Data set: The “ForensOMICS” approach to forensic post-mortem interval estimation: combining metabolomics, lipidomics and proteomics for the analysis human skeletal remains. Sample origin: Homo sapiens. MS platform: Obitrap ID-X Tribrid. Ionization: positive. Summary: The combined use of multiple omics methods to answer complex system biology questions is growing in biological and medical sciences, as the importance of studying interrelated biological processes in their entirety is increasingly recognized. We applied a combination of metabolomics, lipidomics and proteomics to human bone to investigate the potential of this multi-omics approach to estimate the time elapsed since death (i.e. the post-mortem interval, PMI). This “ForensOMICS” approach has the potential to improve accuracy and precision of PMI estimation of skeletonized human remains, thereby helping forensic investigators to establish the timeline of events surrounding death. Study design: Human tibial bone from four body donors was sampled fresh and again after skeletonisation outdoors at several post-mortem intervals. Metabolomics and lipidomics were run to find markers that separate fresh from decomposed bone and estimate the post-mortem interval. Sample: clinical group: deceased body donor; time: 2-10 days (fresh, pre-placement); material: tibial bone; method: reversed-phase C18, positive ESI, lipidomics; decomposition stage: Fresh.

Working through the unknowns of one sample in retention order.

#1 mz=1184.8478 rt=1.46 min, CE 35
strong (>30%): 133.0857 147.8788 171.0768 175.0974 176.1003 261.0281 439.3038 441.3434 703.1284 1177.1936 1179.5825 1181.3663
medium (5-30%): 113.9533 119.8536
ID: By mass alone: 171.0768 C7H11N2O3+. Formula: undetermined. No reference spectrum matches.

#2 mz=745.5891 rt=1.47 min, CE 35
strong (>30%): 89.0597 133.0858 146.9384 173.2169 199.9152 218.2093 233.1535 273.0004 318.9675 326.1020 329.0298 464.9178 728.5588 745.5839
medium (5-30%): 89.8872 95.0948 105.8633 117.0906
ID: By mass alone: 89.0597 C4H9O2+. Commonly read as 89.0597 (polyethylene glycol unit), though other structures fit. Formula: undetermined. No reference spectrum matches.

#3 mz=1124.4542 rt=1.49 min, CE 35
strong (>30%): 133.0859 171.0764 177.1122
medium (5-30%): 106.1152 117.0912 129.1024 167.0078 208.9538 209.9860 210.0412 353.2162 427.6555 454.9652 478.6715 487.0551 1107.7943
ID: By mass alone: 171.0764 C7H11N2O3+, 129.1024 C6H13N2O+, 117.0912 C6H13O2+. Formula: undetermined. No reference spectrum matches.

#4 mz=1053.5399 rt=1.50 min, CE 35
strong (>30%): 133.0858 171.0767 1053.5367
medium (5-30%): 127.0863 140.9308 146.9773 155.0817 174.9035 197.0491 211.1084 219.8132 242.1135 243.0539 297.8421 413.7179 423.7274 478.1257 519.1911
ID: By mass alone: 171.0767 C7H11N2O3+, 155.0817 C7H11N2O2+, 127.0863 C6H11N2O+. Formula: undetermined. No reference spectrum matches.

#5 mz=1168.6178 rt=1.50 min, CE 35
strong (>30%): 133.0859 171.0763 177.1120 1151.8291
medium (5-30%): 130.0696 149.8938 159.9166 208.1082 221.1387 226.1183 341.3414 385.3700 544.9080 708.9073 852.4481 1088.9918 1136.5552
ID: By mass alone: 171.0763 C7H11N2O3+. Formula: undetermined. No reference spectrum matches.

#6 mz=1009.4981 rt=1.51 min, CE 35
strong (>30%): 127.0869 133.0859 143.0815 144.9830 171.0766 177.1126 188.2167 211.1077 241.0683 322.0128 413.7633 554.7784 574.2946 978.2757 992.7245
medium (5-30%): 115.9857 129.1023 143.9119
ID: By mass alone: 171.0766 C7H11N2O3+, 143.0815 C6H11N2O2+, 129.1023 C6H13N2O+, 127.0869 C6H11N2O+. Formula: undetermined. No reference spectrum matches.

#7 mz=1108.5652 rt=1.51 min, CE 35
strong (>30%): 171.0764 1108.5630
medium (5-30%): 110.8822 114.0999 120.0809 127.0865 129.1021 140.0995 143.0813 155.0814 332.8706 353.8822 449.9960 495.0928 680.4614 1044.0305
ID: By mass alone: 171.0764 C7H11N2O3+, 155.0814 C7H11N2O2+, 143.0813 C6H11N2O2+, 129.1021 C6H13N2O+, 127.0865 C6H11N2O+, 120.0809 C8H10N+. Commonly read as 120.0809 (phenylalanine immonium), though other structures fit. Formula: undetermined. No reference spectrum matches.

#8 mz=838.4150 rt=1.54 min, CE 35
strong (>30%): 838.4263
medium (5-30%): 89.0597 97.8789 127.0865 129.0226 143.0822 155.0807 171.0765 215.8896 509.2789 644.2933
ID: By mass alone: 171.0765 C7H11N2O3+, 127.0865 C6H11N2O+, 89.0597 C4H9O2+. Commonly read as 89.0597 (polyethylene glycol unit), though other structures fit. Formula: undetermined. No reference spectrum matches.

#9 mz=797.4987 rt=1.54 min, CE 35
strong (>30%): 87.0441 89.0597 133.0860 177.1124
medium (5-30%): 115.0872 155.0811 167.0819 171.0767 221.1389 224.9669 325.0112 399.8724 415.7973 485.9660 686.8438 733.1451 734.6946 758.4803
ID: By mass alone: 171.0767 C7H11N2O3+, 167.0819 C8H11N2O2+, 115.0872 C5H11N2O+, 89.0597 C4H9O2+, 87.0441 C4H7O2+. Commonly read as 89.0597 (polyethylene glycol unit), though other structures fit. Formula: undetermined. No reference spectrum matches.

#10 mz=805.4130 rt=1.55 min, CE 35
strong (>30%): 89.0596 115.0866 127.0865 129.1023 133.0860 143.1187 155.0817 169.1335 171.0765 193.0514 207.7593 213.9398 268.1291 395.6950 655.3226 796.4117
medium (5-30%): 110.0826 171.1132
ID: By mass alone: 171.1132 C8H15N2O2+, 171.0765 C7H11N2O3+, 169.1335 C9H17N2O+, 155.0817 C7H11N2O2+, 129.1023 C6H13N2O+, 127.0865 C6H11N2O+, 115.0866 C5H11N2O+, 89.0596 C4H9O2+. Commonly read as 89.0596 (polyethylene glycol unit), though other structures fit. Formula: undetermined. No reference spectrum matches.

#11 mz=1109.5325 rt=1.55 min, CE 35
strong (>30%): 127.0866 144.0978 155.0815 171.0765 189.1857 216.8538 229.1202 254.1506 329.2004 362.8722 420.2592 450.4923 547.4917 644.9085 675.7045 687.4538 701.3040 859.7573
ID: By mass alone: 171.0765 C7H11N2O3+, 155.0815 C7H11N2O2+, 127.0866 C6H11N2O+. Formula: undetermined. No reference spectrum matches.

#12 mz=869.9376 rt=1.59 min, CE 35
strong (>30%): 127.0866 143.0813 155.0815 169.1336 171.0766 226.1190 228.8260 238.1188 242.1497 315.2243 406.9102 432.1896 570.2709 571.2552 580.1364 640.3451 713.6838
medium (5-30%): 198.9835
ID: By mass alone: 171.0766 C7H11N2O3+, 169.1336 C9H17N2O+, 155.0815 C7H11N2O2+, 143.0813 C6H11N2O2+, 127.0866 C6H11N2O+. Formula: undetermined. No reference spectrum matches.

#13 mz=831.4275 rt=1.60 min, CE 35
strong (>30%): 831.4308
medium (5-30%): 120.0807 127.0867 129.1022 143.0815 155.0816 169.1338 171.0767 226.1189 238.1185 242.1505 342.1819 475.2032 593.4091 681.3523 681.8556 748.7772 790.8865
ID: By mass alone: 171.0767 C7H11N2O3+, 169.1338 C9H17N2O+, 155.0816 C7H11N2O2+, 143.0815 C6H11N2O2+, 129.1022 C6H13N2O+, 127.0867 C6H11N2O+, 120.0807 C8H10N+. Commonly read as 120.0807 (phenylalanine immonium), though other structures fit. Formula: undetermined. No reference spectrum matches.

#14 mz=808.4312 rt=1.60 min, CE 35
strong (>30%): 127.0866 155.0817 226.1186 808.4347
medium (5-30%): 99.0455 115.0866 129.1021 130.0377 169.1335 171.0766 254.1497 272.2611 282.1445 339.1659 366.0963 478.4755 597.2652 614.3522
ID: By mass alone: 171.0766 C7H11N2O3+, 169.1335 C9H17N2O+, 155.0817 C7H11N2O2+, 129.1021 C6H13N2O+, 127.0866 C6H11N2O+, 115.0866 C5H11N2O+. Formula: undetermined. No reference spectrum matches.

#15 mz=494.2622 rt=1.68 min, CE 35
strong (>30%): 70.0651 [C4H8N+] 129.1024 [C6H13N2O+]
medium (5-30%): 72.0808 [C4H10N+] 86.0964 [C5H12N+] 127.0867 [C6H11N2O+] 128.0705 [C6H10NO2+] 155.0817 [C7H11N2O2+] 169.1339 [C9H17N2O+] 242.1503 [C11H20N3O3+] 296.1248 [C13H18N3O5+ (loss of C10H18N2O2)] 296.1608 [C14H22N3O4+ (loss of C9H14N2O3)] 318.7931 336.8037 339.2038 363.7910 367.1624 471.7974 489.8070
ID: Tentative composition C23H36N5O7+. This spectrum alone may not be enough to confirm it.

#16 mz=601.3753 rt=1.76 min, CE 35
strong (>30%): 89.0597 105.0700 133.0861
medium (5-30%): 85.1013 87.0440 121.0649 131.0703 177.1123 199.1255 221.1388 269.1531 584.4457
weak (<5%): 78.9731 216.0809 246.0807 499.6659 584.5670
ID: By mass alone: 131.0703 C6H11O3+, 121.0649 C8H9O+, 105.0700 C8H9+, 89.0597 C4H9O2+, 87.0440 C4H7O2+, 85.1013 C6H13+. Commonly read as 89.0597 (polyethylene glycol unit), though other structures fit. Formula: undetermined. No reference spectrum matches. The spectrum may be mixed.

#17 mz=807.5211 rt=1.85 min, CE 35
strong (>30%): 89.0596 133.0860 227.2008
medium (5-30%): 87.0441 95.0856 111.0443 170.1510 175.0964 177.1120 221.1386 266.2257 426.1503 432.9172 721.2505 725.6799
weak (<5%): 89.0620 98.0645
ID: By mass alone: 111.0443 C6H7O2+, 95.0856 C7H11+, 89.0596 C4H9O2+, 87.0441 C4H7O2+. Commonly read as 89.0596 (polyethylene glycol unit), though other structures fit. Formula: undetermined. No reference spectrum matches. The spectrum may be mixed.

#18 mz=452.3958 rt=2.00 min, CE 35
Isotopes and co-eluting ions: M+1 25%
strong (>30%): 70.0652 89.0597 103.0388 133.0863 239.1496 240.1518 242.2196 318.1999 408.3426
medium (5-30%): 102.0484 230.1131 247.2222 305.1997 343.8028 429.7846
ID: Tentative composition C24H54NO6+. This spectrum alone may not be enough to confirm it.

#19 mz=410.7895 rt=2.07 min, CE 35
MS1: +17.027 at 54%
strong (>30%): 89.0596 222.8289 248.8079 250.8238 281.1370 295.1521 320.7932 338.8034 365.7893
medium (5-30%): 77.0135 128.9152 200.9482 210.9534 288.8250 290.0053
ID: Reads as inorganic or metal-containing ion.

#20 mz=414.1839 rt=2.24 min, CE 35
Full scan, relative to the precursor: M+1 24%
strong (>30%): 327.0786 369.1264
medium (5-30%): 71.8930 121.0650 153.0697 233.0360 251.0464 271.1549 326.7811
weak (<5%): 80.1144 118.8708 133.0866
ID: Neutral losses: C2H7N to 369.1264. By mass alone: 121.0650 C8H9O+. Formula: undetermined. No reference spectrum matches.

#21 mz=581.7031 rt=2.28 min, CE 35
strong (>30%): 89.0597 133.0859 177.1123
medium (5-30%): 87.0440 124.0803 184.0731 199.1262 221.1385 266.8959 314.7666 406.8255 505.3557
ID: By mass alone: 89.0597 C4H9O2+, 87.0440 C4H7O2+. Commonly read as 89.0597 (polyethylene glycol unit), though other structures fit. Formula: undetermined. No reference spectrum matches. The spectrum may be mixed.

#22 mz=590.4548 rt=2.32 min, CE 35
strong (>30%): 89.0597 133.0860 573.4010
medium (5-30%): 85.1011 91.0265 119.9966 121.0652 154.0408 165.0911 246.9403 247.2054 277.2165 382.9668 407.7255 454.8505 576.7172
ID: By mass alone: 121.0652 C8H9O+, 89.0597 C4H9O2+, 85.1011 C6H13+. Commonly read as 89.0597 (polyethylene glycol unit), though other structures fit. Formula: undetermined. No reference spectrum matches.

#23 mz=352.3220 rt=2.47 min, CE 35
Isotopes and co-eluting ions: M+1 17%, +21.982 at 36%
strong (>30%): 67.0542 [C5H7+] 81.0698 [C6H9+] 95.0855 [C7H11+] 336.2986
medium (5-30%): 69.0698 [C5H9+] 70.0734 82.0733 83.0855 [C6H11+] 109.1013 [C8H13+] 110.1045 121.1009 123.0802 [C8H11O+] 123.1170 [C9H15+] 159.0386 206.7850 221.1011 233.2875 318.2876
ID: Ion formula C22H42NO2+; adduct and structure open.

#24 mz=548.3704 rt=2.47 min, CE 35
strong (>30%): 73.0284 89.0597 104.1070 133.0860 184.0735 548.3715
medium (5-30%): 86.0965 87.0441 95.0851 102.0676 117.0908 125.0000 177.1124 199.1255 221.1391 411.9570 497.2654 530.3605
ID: By mass alone: 117.0908 C6H13O2+, 104.1070 C5H14NO+, 95.0851 C7H11+, 89.0597 C4H9O2+, 87.0441 C4H7O2+, 86.0965 C5H12N+, 73.0284 C3H5O2+. Commonly read as 104.1070 (choline), 89.0597 (polyethylene glycol unit), though other structures fit. Formula: undetermined. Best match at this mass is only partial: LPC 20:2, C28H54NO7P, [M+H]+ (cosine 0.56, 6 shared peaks). The spectrum may be mixed.

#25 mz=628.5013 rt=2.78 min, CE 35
strong (>30%): 89.0597 [C4H9O2+] 133.0860 277.2163 [C18H29O2+] 611.4667
medium (5-30%): 85.1012 [C6H13+] 93.0698 [C7H9+] 103.0389 [C4H7O3+] 109.1009 [C8H13+] 177.1125 [C8H17O4+] 177.8978 241.2153 [C15H29O2+] 243.1791 261.2216 [C18H29O+] 300.0241 362.9650 416.2584
ID: Tentative composition C32H70NO10+. This spectrum alone may not be enough to confirm it.
